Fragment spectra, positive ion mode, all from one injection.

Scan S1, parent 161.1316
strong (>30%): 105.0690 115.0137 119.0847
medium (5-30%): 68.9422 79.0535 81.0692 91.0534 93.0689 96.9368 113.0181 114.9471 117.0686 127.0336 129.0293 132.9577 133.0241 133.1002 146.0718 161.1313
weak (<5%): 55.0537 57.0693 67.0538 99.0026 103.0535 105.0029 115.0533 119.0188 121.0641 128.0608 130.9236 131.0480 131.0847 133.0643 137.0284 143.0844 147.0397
Tentative composition C12H17+. Some main peaks are unassigned, so the spectrum may be mixed. Retention 12.8 min.

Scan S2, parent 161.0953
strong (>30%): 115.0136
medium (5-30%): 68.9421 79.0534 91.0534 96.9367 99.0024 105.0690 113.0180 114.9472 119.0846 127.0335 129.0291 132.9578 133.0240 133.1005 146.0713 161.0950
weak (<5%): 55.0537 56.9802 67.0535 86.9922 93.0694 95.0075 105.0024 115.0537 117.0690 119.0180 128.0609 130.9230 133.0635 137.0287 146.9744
Ion formula C11H13O+; adduct and structure open. This scan alone may not settle the call. Some main peaks are unassigned, so the spectrum may be mixed. Retention 12.9 min.

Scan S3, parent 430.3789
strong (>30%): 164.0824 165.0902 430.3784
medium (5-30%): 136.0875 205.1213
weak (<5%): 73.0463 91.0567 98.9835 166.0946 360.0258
Low-mass fragments fit 165.0902 C10H13O2+. Formula candidates: C25H53NO2P+, score 0.14. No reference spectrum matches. Retention 13.1 min.

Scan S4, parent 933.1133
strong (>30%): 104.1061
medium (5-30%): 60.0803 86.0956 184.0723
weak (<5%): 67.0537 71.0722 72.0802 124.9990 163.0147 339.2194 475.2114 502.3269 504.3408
Low-mass fragments fit 104.1061 C5H14NO+, 86.0956 C5H12N+, 60.0803 C3H10N+. No formula scored well. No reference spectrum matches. Retention 13.3 min.

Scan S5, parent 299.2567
strong (>30%): 57.0694 [C4H9+] 71.0849 [C5H11+] 81.0691 [C6H9+] 85.1004 [C6H13+]
medium (5-30%): 50.9422 55.0537 [C4H7+] 57.0331 [C3H5O+] 67.0539 [C5H7+] 69.0693 [C5H9+] 81.0740 83.0846 [C6H11+] 89.0589 95.0847 [C7H11+] 97.1002 [C7H13+] 104.1062 109.1003 [C8H13+] 123.1160 [C9H15+] 150.0487 243.2313 268.9774 282.9926 285.0068 287.0413 287.3604 299.2563 [C18H35O3+ (precursor)]
Likely the lipid MG 15:0 (C18H36O4, [M+H-H2O]+). Estimated probability 0.79. Retention 13.4 min.

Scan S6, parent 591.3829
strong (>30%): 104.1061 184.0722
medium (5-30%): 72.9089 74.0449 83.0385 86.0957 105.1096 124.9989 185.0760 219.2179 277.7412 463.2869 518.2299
Tentatively the lipid PC 22:2 (C30H56NO8P, [M+H]+). What was isolated is the M+1 isotope of that ion. Estimated probability 0.57. Retention 13.4 min.

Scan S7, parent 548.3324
strong (>30%): 86.0956 [C5H12N+] 104.1061 [C5H14NO+] 146.9808 184.0724 [C5H15NO4P+]
medium (5-30%): 57.0694 [C4H9+] 60.0802 [C3H10N+] 124.9989 [C2H6O4P+] 147.9843 148.9850 342.3080 343.3108 489.2855
weak (<5%): 71.0848 [C5H11+] 72.0882 81.0691 85.1004 87.0990 95.0846 333.2792 341.3036 488.2821 530.3621
C27H51NO8P+; most likely C27H50NO8P as [M+H]+. No structure assigned. Class: Glycerophospholipids. Estimated probability 0.90. Retention 13.5 min.

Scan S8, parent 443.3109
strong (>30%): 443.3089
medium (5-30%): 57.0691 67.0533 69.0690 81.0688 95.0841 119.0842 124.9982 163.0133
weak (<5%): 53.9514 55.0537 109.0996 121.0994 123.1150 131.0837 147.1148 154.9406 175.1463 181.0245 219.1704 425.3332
Low-mass fragments fit 119.0842 C9H11+, 81.0688 C6H9+, 69.0690 C5H9+, 67.0533 C5H7+, 57.0691 C4H9+, 55.0537 C4H7+. No formula scored well. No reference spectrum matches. Retention 13.6 min.

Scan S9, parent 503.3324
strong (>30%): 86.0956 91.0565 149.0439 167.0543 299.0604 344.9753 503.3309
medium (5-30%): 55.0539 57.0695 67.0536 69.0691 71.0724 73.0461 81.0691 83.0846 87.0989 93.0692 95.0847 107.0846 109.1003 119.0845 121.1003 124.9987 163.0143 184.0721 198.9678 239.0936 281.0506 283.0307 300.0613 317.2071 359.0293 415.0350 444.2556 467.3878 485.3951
Low-mass fragments fit 121.1003 C9H13+, 119.0845 C9H11+, 109.1003 C8H13+, 107.0846 C8H11+, 95.0847 C7H11+, 93.0692 C7H9+, 86.0956 C5H12N+, 83.0846 C6H11+, 81.0691 C6H9+, 69.0691 C5H9+, 67.0536 C5H7+, 57.0695 C4H9+, 55.0539 C4H7+. No formula scored well. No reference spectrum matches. Retention 13.6 min.

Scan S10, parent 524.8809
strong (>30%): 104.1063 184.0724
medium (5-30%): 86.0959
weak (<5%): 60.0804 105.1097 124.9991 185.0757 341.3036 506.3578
Low-mass fragments fit 104.1063 C5H14NO+, 86.0959 C5H12N+. No formula scored well. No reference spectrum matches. Retention 13.6 min.

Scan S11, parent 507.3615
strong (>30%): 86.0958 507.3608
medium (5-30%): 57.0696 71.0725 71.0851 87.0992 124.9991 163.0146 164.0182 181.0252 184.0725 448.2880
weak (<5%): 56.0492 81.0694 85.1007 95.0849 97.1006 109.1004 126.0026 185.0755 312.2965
Likely the lipid LPC O-18:2 (C26H52NO6P, [M+H]+). What was isolated is the M+1 isotope of that ion. Estimated probability 0.76. Retention 13.6 min.

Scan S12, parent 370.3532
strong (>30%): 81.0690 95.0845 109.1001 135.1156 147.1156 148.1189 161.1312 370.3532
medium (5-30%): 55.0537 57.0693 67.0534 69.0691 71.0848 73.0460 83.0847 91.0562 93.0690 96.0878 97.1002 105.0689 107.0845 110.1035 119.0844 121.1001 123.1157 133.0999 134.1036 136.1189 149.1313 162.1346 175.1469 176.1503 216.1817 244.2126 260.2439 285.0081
Ion formula C27H45+; adduct and structure open. Class: Steroids and steroid derivatives. What was isolated is the M+1 isotope of that ion. Estimated probability 0.98. Retention 13.8 min.

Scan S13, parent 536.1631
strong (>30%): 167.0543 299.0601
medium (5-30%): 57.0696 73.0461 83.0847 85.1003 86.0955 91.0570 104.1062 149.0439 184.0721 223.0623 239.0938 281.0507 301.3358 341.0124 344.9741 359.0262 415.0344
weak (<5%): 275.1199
Likely siloxane background ion. Estimated probability 0.95. Retention 13.9 min.

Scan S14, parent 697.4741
strong (>30%): 146.9804 [C2H5NaO4P+]
medium (5-30%): 57.0693 [C4H9+] 71.0847 [C5H11+] 81.0690 [C6H9+] 85.1002 [C6H13+] 95.0845 [C7H11+] 109.1001 [C8H13+] 551.5004 [C35H67O4+] 573.4821 [C35H66NaO4+]
weak (<5%): 67.0535 69.0691 83.0846 [C6H11+] 97.1001 123.1156 239.2353 441.2346
Tentative composition C37H71NaO8P+. Estimated probability 0.61. Retention 14.1 min.
Candidates for C37H71O8P [M+Na]+, with the chance of each: CCCCCCCCCCCCCCCC(=O)OCC(COP1(=O)OCCO1)OC(=O)CCCCCCCCCCCCCCC: 49%; none of these: 51%

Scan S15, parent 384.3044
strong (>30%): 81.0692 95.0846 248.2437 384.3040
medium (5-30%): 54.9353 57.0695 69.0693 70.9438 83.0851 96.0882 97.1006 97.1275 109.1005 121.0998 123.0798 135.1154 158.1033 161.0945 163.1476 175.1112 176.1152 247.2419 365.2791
Low-mass fragments fit 135.1154 C10H15+, 123.0798 C8H11O+, 121.0998 C9H13+, 109.1005 C8H13+, 97.1006 C7H13+, 95.0846 C7H11+, 83.0851 C6H11+, 81.0692 C6H9+, 69.0693 C5H9+, 57.0695 C4H9+. No formula scored well. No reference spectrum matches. Retention 14.2 min.

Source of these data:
Sample origin: Homo sapiens
Instrument: Orbitrap Fusion Lumos
Run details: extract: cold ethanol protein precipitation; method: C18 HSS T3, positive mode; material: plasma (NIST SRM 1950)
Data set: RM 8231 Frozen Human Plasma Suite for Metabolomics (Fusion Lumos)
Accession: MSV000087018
